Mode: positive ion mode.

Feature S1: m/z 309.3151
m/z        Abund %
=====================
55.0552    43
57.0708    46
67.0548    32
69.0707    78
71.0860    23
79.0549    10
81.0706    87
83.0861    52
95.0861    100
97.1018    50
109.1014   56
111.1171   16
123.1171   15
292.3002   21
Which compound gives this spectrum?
By mass alone: 123.1171 C9H15+, 111.1171 C8H15+, 109.1014 C8H13+, 95.0861 C7H11+, 83.0861 C6H11+, 71.0860 C5H11+. Formula: undetermined. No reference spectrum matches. CE 27.5.

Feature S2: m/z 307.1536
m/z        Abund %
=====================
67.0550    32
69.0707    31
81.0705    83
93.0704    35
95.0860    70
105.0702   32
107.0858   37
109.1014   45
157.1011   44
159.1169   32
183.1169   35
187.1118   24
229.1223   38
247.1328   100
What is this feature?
Tentatively C=C1CCC(OC(C)=O)C2(C)CC3(O)OC(=O)C(C)=C3CC12 or a related isomer (C17H22O5, [M+H]+). Class: Prenol lipids. CE 27.5.
Annotated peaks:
  67.0550: C5H7+
  69.0707: C5H9+
  81.0705: C6H9+
  93.0704: C7H9+
  95.0860: C7H11+
  105.0702: C8H9+
  107.0858: C8H11+
  109.1014: C8H13+ loss of C9H10O5
  157.1011: C12H13+ loss of C5H10O5
  159.1169: C12H15+ loss of C5H8O5
  183.1169: C14H15+ loss of C3H8O5
  187.1118: C13H15O+ loss of C4H8O4
  229.1223: C15H17O2+ loss of C2H6O3
  247.1328: C15H19O3+ loss of C2H4O2
Chance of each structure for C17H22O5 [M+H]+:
  29% C=C1CCC(OC(C)=O)C2(C)CC3(O)OC(=O)C(C)=C3CC12
  71% something else

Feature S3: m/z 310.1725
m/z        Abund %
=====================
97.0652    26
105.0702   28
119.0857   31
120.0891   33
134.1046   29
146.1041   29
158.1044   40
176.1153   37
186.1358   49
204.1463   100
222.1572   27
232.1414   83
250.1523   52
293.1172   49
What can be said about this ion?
Precursor loses C2H4O2 to 250.1523. By mass alone: 105.0702 C8H9+, 97.0652 C6H9O+. Formula: undetermined. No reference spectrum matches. CE 27.5.

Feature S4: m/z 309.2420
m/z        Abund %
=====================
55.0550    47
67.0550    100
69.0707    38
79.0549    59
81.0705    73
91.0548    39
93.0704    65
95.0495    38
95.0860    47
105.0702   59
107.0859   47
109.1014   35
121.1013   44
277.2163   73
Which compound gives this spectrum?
Tentatively the lipid FA 18:3;O methyl ester (C19H32O3, [M+H]+). CE 27.5.
Annotated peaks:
  55.0550: C4H7+
  67.0550: C5H7+
  69.0707: C5H9+
  79.0549: C6H7+
  81.0705: C6H9+
  91.0548: C7H7+
  93.0704: C7H9+
  95.0495: C6H7O+
  95.0860: C7H11+
  105.0702: C8H9+
  107.0859: C8H11+
  109.1014: C8H13+
  121.1013: C9H13+ loss of C10H20O3
  277.2163: C18H29O2+ loss of CH4O

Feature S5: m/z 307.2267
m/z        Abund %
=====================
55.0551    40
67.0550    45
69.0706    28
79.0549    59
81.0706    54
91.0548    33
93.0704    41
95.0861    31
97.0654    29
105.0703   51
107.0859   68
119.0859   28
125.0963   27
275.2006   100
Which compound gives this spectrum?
Tentatively the lipid FA 18:4;O methyl ester (C19H30O3, [M+H]+). CE 27.5.
Annotated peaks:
  55.0551: C4H7+
  67.0550: C5H7+
  69.0706: C5H9+
  79.0549: C6H7+
  81.0706: C6H9+
  91.0548: C7H7+
  93.0704: C7H9+
  95.0861: C7H11+
  97.0654: C6H9O+
  105.0703: C8H9+
  107.0859: C8H11+
  119.0859: C9H11+ loss of C10H20O3
  125.0963: C8H13O+ loss of C11H18O2
  275.2006: C18H27O2+ loss of CH4O

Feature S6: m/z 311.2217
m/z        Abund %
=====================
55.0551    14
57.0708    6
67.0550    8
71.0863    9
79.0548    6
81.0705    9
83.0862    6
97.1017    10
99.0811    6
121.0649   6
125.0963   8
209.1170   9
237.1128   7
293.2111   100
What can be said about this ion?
C18H31O4+; most likely C18H30O4 as [M+H]+. No structure assigned. CE 27.5.
Annotated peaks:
  55.0551: C4H7+
  57.0708: C4H9+
  67.0550: C5H7+
  71.0863: C5H11+
  79.0548: C6H7+
  81.0705: C6H9+
  83.0862: C6H11+
  97.1017: C7H13+
  99.0811: C6H11O+
  121.0649: C8H9O+ loss of C10H22O3
  125.0963: C8H13O+ loss of C10H18O3
  209.1170: C12H17O3+ loss of C6H14O
  293.2111: C18H29O3+ loss of H2O

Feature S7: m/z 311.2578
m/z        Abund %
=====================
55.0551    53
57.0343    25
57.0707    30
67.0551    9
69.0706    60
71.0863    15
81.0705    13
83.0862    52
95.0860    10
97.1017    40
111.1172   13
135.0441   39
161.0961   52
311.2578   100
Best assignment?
Tentatively the lipid MG 16:1 (C19H36O4, [M+H-H2O]+). CE 27.5.
Annotated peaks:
  55.0551: C4H7+
  57.0343: C3H5O+
  57.0707: C4H9+
  67.0551: C5H7+
  69.0706: C5H9+
  71.0863: C5H11+
  81.0705: C6H9+
  83.0862: C6H11+
  95.0860: C7H11+
  97.1017: C7H13+
  111.1172: C8H15+
  161.0961: C11H13O+ loss of C8H22O2
  311.2578: precursor

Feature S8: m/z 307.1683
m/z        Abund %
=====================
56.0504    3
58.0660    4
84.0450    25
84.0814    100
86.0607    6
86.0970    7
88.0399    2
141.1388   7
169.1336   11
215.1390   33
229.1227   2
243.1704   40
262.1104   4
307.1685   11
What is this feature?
By mass alone: 169.1336 C9H17N2O+, 141.1388 C8H17N2+, 86.0970 C5H12N+. Formula: undetermined. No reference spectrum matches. CE 27.5.

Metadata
Source given for the study: Liriodendron chinense
MS platform: Q Exactive
Dataset: Reference metabolome of Liriodendron chinense, several tissues, redundant spectra removed
